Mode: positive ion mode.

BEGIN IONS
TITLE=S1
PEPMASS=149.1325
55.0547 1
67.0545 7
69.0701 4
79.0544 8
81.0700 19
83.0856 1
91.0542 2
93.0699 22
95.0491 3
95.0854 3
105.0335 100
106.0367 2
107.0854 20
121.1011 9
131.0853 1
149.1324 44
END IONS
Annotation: Ion formula C11H17+; adduct and structure open. Eluted at 265 s.

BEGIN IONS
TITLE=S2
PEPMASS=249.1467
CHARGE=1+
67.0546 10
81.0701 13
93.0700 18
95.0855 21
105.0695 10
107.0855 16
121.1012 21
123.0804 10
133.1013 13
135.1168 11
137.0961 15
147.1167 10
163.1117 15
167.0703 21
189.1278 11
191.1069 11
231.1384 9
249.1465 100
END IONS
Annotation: Small ions: 167.0703 C9H11O3+, 163.1117 C11H15O+, 147.1167 C11H15+, 137.0961 C9H13O+, 135.1168 C10H15+, 133.1013 C10H13+, 123.0804 C8H11O+, 121.1012 C9H13+, 107.0855 C8H11+, 105.0695 C8H9+, 95.0855 C7H11+, 93.0700 C7H9+, 81.0701 C6H9+, 67.0546 C5H7+. Formula: undetermined. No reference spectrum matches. Eluted at 267 s.

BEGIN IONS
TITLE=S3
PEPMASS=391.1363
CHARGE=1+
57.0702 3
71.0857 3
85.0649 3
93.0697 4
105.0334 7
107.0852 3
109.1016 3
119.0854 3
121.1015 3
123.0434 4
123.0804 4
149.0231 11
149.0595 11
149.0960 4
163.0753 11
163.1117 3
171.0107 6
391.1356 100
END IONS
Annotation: Ranked ion formulas (unconfirmed): C24H23O3S+, score 0.66; C18H24NaO8+, score 0.18; C15H28KO9+, score 0.12. Under C24H23O3S+: fragment formulas: 171.0107 C7H7O3S+, 163.1117 C11H15O+, 163.0753 C10H11O2+, 149.0960 C10H13O+, 149.0595 C9H9O2+, 149.0231 C8H5O3+, 123.0804 C8H11O+, 123.0434 C7H7O2+, 121.1015 C9H13+, 119.0854 C9H11+, 109.1016 C8H13+, 107.0852 C8H11+, 105.0334 C7H5O+, 93.0697 C7H9+, 85.0649 C5H9O+, 71.0857 C5H11+, 57.0702 C4H9+. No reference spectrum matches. Eluted at 269 s.

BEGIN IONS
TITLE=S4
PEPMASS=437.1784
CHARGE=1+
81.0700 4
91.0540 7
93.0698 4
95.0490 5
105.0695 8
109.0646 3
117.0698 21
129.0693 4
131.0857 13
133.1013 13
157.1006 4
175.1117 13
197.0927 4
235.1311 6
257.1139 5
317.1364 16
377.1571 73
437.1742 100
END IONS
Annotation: Precursor loses C2H4O2 to 377.1571. Small ions: 157.1006 C12H13+, 133.1013 C10H13+, 131.0857 C10H11+, 129.0693 C10H9+, 117.0698 C9H9+, 105.0695 C8H9+, 95.0490 C6H7O+, 93.0698 C7H9+, 91.0540 C7H7+, 81.0700 C6H9+. Ranked ion formulas (unconfirmed): C20H30NaO9+, score 0.27. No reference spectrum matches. Eluted at 269 s.

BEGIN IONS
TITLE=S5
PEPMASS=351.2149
69.0338 4
95.0489 2
95.0853 2
98.0600 4
99.0439 2
105.0335 27 C7H5O+
107.0857 2
109.1010 2
113.0596 100 C6H9O2+
124.0754 2
149.0597 57 C9H9O2+
159.0654 3
181.1006 3
266.1544 5
291.1925 2
315.1961 2
333.2045 3
351.2136 82 C18H32NaO5+ (precursor)
END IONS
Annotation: Likely formula C18H32O5 ([M+Na]+, ion C18H32NaO5+). (p = 0.87). Eluted at 270 s.

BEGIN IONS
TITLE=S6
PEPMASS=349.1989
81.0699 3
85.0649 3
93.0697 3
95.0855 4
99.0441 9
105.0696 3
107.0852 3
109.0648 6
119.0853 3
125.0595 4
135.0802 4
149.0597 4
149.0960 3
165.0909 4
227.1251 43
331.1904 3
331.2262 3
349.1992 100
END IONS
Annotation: Small ions: 149.0960 C10H13O+, 135.0802 C9H11O+, 125.0595 C7H9O2+, 119.0853 C9H11+, 109.0648 C7H9O+, 107.0852 C8H11+, 105.0696 C8H9+, 99.0441 C5H7O2+, 95.0855 C7H11+, 93.0697 C7H9+, 85.0649 C5H9O+, 81.0699 C6H9+. Ranked ion formulas (unconfirmed): C18H30NaO5+, score 0.18. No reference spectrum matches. Eluted at 270 s.

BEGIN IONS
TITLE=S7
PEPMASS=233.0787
59.0496 5 C3H7O+
81.0700 5 C6H9+
95.0854 4 C7H11+
105.0698 7 C8H9+
107.0854 5 C8H11+
109.1011 4 C8H13+
119.0855 6 C9H11+
131.0852 4 C10H11+
133.1014 4
145.1013 6
147.1167 9
159.1167 4
173.1318 4
175.1123 7
189.0541 18
215.1433 6
215.1794 4
233.0792 100 C11H14NaO4+ (precursor)
END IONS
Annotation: Ion formula probably C11H14NaO4+. (p = 0.59). Eluted at 271 s.

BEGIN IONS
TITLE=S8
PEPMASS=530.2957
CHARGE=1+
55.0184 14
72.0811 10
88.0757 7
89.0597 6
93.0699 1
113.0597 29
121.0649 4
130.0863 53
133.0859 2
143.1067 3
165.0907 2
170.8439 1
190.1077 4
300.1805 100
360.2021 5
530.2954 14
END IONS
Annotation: Ranked ion formulas (unconfirmed): C26H44NO10+, score 0.89. Under C26H44NO10+: main product ions: 360.2021 C17H30NO7+, 300.1805 C15H26NO5+, 121.0649 C8H9O+, 113.0597 C6H9O2+, 89.0597 C4H9O2+, 55.0184 C3H3O+. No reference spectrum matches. Eluted at 272 s.

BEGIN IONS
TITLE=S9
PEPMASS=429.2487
55.0547 21 C4H7+
67.0546 20 C5H7+
71.0494 28 C4H7O+
79.0545 27 C6H7+
81.0699 20 C6H9+
83.0857 22 C6H11+
89.0598 20 C4H9O2+
93.0699 36 C7H9+
97.1012 76 C7H13+
107.0856 39 C8H11+
121.1011 25 C9H13+
125.0960 100 C8H13O+
139.1117 35 C9H15O+
149.0596 71 C9H9O2+
149.0965 14 C10H13O+
189.1121 73 C9H17O4+
227.1276 15 C12H19O4+
429.2475 56 C22H37O8+ (precursor)
END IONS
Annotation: Likely formula C22H36O8 ([M+H]+, ion C22H37O8+). (p = 0.78). Eluted at 272 s.

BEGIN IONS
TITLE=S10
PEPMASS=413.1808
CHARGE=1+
67.0546 6 C5H7+
83.0856 16 C6H11+
89.0598 26 C4H9O2+
95.0856 19 C7H11+
97.1011 12 C7H13+
105.0334 16 C7H5O+
109.1009 9 C8H13+
111.0803 10 C7H11O+
115.0389 10 C5H7O3+
123.0803 19 C8H11O+
125.0961 14 C8H13O+
133.1010 7 C10H13+
137.0959 6 C9H13O+
149.0597 100 C9H9O2+
151.0753 9 C9H11O2+
189.1124 7 C9H17O4+
193.0861 11 C11H13O3+
204.0449 7
END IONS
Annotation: Likely formula C20H28O9 ([M+H]+, ion C20H29O9+). This scan alone may not settle the call. (p = 0.77). Eluted at 274 s.

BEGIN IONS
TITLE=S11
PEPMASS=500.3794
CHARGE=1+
57.0340 6 C3H5O+
59.0496 100 C3H7O+
99.0804 1
101.0960 1
115.0753 3
117.0910 36 C6H13O2+
175.1329 12 C9H19O3+
233.1749 4
END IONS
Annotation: Likely PPG (8), CC(O)COC(C)COC(C)COC(C)COC(C)COC(C)COC(C)COC(C)CO (C24H50O9, [M+NH4]+). Likely class: Organooxygen compounds. (p = 0.72). Eluted at 274 s.
Structure candidates for C24H50O9 [M+NH4]+, most likely first: PPG (8), CC(O)COC(C)COC(C)COC(C)COC(C)COC(C)COC(C)COC(C)CO 72%; CC(O)COC(C)COC(C)COC(C)COCC(C)OCC(C)OCC(C)OCC(C)O 6%; something else 22%

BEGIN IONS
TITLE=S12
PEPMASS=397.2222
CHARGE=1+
55.0547 20 C4H7+
67.0546 25 C5H7+
79.0545 15 C6H7+
81.0701 11 C6H9+
83.0856 24 C6H11+
93.0698 7 C7H9+
97.1012 73 C7H13+
107.0855 25 C8H11+
109.1011 11 C8H13+
125.0961 100 C8H13O+
135.0803 13 C9H11O+
143.1065 6 C8H15O2+
153.0910 14 C9H13O2+
171.1016 18 C9H15O3+
189.1120 80 C9H17O4+
227.1276 33 C12H19O4+
245.1385 21 C12H21O5+
397.2204 58 C21H33O7+ (precursor)
END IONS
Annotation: Ion formula probably C21H33O7+. This ion alone may not settle the call. (p = 0.89). Eluted at 275 s.

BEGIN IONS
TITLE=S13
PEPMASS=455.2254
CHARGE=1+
55.0546 2 C4H7+
81.0699 1 C6H9+
83.0855 2 C6H11+
97.1011 3 C7H13+
107.0854 1 C8H11+
111.0803 1 C7H11O+
119.0854 1 C9H11+
125.0960 5 C8H13O+
135.0806 1 C9H11O+
147.0796 1 C10H11O+
171.1016 1 C9H15O3+
189.1118 5 C9H17O4+
211.0939 17 C9H16NaO4+
245.1387 4 C12H21O5+
267.1200 13 C12H20NaO5+
285.1077 1
303.1218 1
455.2241 100 C21H36NaO9+ (precursor)
END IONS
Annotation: Ion formula probably C21H36NaO9+. Eluted at 276 s.

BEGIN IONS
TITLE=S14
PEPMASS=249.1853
59.0496 30 C3H7O+
67.0545 14 C5H7+
79.0544 18 C6H7+
81.0701 20 C6H9+
93.0699 28 C7H9+
95.0854 19 C7H11+
107.0855 27 C8H11+
119.0855 15 C9H11+
121.1011 52 C9H13+
123.0802 12 C8H11O+
133.1012 20 C10H13+
135.1168 21 C10H15+
149.0963 12 C10H13O+
163.1116 15 C11H15O+ loss of C5H10O
179.0338 60
213.1634 13 C16H21+ loss of 2 H2O
231.1745 14 C16H23O+ loss of H2O
249.1850 100 C16H25O2+ (precursor)
END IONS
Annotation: Ion formula C16H25O2+; adduct and structure open. (p = 1.00). Eluted at 278 s.

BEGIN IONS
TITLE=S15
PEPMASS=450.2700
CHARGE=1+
55.0548 6 C4H7+
67.0546 6 C5H7+
83.0856 7 C6H11+
97.1011 26 C7H13+
107.0853 11 C8H11+
125.0961 42 C8H13O+
133.0857 4 C6H13O3+
135.0806 7 C9H11O+
143.1062 6 C8H15O2+
171.1021 10 C9H15O3+
189.1121 46 C9H17O4+
197.1301 5
225.9631 8
226.9654 7
227.1279 100 C12H19O4+
245.1381 34 C12H21O5+
397.2206 18 C21H33O7+ loss of 2 H2O + NH3
415.2324 54 C21H35O8+ loss of H2O + NH3
END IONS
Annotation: Ion formula probably C21H40NO9+. Eluted at 280 s.

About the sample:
Instrument: Q Exactive
This injection: run type: blank; method: C18 reversed-phase, positive mode, Q Exactive DDA
Dataset: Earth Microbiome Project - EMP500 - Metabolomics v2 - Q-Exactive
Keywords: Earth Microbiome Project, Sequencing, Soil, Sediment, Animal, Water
